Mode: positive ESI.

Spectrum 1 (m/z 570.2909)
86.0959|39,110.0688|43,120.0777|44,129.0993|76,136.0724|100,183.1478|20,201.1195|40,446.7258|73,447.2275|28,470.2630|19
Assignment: By mass alone: 86.0959 C5H12N+. No confident formula. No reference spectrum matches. Eluted at 215 s.

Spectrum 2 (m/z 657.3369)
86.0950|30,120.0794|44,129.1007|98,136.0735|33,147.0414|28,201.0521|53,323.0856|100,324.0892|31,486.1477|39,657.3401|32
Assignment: By mass alone: 86.0950 C5H12N+. No confident formula. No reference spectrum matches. Eluted at 207 s.

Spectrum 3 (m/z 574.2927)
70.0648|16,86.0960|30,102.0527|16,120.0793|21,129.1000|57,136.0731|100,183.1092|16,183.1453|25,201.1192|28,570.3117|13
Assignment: By mass alone: 86.0960 C5H12N+, 70.0648 C4H8N+. No confident formula. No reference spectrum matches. Eluted at 208 s.

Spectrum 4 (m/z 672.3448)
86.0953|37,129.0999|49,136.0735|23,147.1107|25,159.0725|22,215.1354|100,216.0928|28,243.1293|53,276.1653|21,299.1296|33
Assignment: By mass alone: 86.0953 C5H12N+. No confident formula. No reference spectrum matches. Eluted at 206 s.

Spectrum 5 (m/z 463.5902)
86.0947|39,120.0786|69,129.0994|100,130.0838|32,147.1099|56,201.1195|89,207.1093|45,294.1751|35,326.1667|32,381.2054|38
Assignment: No confident formula. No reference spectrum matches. Eluted at 209 s.

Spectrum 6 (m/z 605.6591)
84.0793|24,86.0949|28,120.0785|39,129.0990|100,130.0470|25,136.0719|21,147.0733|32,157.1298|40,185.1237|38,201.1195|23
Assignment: By mass alone: 86.0949 C5H12N+, 84.0793 C5H10N+. No confident formula. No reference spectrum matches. Eluted at 216 s.

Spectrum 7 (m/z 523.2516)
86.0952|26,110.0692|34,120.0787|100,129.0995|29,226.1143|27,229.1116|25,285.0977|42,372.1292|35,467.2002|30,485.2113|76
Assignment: By mass alone: 86.0952 C5H12N+. No confident formula. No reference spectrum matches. Eluted at 206 s.

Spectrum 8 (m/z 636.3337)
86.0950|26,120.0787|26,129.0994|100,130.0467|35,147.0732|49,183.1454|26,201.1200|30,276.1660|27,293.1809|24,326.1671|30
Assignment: By mass alone: 86.0950 C5H12N+. No confident formula. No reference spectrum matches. Eluted at 209 s.

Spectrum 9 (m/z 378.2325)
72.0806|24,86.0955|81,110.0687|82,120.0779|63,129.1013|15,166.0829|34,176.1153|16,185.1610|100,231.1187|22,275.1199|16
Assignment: By mass alone: 86.0955 C5H12N+, 72.0806 C4H10N+. No confident formula. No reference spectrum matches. Eluted at 208 s.

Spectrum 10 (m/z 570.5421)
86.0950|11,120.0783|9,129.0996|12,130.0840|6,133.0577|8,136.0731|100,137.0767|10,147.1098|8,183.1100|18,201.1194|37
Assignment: By mass alone: 86.0950 C5H12N+. No confident formula. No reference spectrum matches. Eluted at 212 s.

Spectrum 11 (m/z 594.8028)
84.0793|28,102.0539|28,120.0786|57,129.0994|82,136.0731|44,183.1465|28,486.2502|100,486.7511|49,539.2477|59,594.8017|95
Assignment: By mass alone: 102.0539 C4H8NO2+, 84.0793 C5H10N+. No confident formula. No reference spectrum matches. Eluted at 204 s.

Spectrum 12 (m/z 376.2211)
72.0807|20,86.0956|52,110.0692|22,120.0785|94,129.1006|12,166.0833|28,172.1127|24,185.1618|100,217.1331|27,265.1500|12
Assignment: By mass alone: 172.1127 C12H14N+, 86.0956 C5H12N+, 72.0807 C4H10N+. No confident formula. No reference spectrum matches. Eluted at 206 s.

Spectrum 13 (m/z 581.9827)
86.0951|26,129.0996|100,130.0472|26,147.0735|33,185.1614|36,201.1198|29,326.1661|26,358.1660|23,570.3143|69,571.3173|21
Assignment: By mass alone: 86.0951 C5H12N+. No confident formula. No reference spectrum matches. Eluted at 210 s.

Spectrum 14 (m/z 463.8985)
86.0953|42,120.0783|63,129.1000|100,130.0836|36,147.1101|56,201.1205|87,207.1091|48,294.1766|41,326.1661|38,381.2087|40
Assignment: By mass alone: 86.0953 C5H12N+. No confident formula. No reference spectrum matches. Eluted at 208 s.

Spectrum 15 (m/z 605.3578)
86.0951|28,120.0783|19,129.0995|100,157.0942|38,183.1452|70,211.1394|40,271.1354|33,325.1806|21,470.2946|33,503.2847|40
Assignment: By mass alone: 86.0951 C5H12N+. No confident formula. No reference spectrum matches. Eluted at 214 s.

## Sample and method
Organism: Solanum tuberosum
Instrument: maXis
Preparation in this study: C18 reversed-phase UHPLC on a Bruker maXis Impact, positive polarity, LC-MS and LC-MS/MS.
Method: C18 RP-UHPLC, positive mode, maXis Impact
Dataset: Food potato 2018
Keywords: Food, potato
Accession: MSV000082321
